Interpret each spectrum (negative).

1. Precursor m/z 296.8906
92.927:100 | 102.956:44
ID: Likely salt cluster ion: C3H3O6Cl2Na4-. A better scan would help confirm this. Confidence 0.92. The spectrum may be mixed. RT = 984 s Collision energy 25.

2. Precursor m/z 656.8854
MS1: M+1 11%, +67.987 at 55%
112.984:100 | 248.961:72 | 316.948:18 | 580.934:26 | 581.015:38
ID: Reads as inorganic or metal-containing ion. Confidence 0.65. RT = 982 s Collision energy 25.

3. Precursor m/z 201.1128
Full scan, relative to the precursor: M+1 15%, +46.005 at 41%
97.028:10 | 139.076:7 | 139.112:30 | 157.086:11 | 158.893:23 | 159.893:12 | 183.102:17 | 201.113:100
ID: Tentatively Sebacic acid, O=C(O)CCCCCCCCC(=O)O or a related isomer (C10H18O4, [M-H]-). A better scan would help confirm this. Confidence 0.55. RT = 987 s Collision energy 25.
Candidates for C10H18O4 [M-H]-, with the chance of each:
- Sebacic acid, O=C(O)CCCCCCCCC(=O)O: 39%
- something else: 61%
Peaks:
- 139.076 = C8H11O2- loss of C2H6O2
- 139.112 = C9H15O- loss of CH2O3
- 157.086 = C8H13O3- loss of C2H4O
- 183.102 = C10H15O3- loss of H2O
- 201.113 = C10H17O4- (precursor)

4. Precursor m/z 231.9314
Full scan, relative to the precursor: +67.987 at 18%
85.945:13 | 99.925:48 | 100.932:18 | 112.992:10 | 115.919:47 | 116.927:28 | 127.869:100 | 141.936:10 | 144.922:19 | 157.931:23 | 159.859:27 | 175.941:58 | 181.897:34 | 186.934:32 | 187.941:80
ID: Reads as inorganic or metal-containing ion. Confidence 0.80. RT = 982 s Collision energy 25.

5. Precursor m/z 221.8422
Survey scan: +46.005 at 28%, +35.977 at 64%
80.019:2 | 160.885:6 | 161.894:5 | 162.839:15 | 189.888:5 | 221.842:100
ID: Reads as inorganic or metal-containing ion. Confidence 0.80. RT = 983 s Collision energy 25.

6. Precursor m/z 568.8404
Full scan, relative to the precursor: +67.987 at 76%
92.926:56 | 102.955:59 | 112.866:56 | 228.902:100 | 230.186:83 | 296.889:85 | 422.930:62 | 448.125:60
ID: Reads as inorganic or metal-containing ion. Confidence 0.80. RT = 982 s Collision energy 25.

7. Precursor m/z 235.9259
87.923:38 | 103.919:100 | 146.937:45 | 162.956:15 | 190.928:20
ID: Reads as inorganic or metal-containing ion. Confidence 0.65. RT = 983 s Collision energy 25.

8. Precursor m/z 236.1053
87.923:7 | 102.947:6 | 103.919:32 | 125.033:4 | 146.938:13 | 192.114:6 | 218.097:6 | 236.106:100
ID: Reads as inorganic or metal-containing ion. Confidence 0.80. The spectrum may be mixed. RT = 986 s Collision energy 25.

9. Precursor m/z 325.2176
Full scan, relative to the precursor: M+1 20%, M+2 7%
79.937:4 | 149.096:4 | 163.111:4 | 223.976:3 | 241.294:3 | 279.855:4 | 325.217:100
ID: The ion is C22H29O2-. A better scan would help confirm this. RT = 984 s Collision energy 25.

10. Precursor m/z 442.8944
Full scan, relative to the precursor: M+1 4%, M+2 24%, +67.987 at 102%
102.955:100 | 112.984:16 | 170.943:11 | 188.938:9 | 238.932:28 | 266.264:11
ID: Reads as inorganic or metal-containing ion. Confidence 0.80. RT = 983 s Collision energy 25.

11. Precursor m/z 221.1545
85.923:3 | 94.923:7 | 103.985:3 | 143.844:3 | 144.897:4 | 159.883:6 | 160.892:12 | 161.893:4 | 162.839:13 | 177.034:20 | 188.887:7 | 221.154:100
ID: Reads as inorganic or metal-containing ion. A better scan would help confirm this. Confidence 0.78. The spectrum may be mixed. RT = 984 s Collision energy 25.

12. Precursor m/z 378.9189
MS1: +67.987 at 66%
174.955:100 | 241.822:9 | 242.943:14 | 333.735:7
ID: Reads as inorganic or metal-containing ion. Confidence 0.65. RT = 987 s Collision energy 25.

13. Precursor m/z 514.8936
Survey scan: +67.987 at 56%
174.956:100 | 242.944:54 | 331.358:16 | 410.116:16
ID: Reads as inorganic or metal-containing ion. Confidence 0.65. RT = 985 s Collision energy 25.

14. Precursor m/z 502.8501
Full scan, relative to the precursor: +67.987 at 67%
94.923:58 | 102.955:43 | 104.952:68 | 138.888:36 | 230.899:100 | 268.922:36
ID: Reads as inorganic or metal-containing ion. Confidence 0.80. RT = 986 s Collision energy 25.

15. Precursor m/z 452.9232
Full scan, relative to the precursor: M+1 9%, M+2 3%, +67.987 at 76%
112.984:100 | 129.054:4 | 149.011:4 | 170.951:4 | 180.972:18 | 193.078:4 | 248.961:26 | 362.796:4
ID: Reads as inorganic or metal-containing ion. Confidence 0.80. RT = 983 s Collision energy 25.

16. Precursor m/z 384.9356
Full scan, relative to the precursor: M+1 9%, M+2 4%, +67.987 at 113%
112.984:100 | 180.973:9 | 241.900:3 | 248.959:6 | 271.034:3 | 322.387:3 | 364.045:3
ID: Likely salt cluster ion: C6O6F9Na2-. Confidence 0.96. RT = 986 s Collision energy 25.

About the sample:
Source: Homo sapiens
Acquired on: Thermo Q Exactive Orbitrap
Genotype: STBD1 knockdown (shSTBD1)
Material: renal cancer cells
Medium: DMEM with 10% fetal bovine serum
Method: negative ion mode
Strain: RCC4
Extract: methanol-chloroform lipid extraction
Title: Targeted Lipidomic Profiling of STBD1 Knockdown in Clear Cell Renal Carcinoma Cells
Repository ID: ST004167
